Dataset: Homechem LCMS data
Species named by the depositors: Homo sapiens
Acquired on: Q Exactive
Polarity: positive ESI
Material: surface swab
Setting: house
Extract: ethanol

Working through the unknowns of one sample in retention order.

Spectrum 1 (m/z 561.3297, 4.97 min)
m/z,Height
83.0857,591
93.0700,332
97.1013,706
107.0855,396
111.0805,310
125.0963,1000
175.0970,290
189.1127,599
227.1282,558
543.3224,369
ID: Ion formula probably C28H49O11+.

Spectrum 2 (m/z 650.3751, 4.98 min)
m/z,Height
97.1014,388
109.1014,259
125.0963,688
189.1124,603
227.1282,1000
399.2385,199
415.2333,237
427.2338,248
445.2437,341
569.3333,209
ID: Fragment formulas: 227.1282 C12H19O4+, 189.1124 C9H17O4+, 125.0963 C8H13O+. Ion formula probably C31H56NO13+.

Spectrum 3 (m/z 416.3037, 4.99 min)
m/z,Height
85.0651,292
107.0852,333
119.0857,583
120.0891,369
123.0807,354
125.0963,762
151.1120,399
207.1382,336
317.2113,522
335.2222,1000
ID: Fragments with one fitting formula: 151.1120 C10H15O+, 125.0963 C8H13O+, 119.0857 C9H11+.
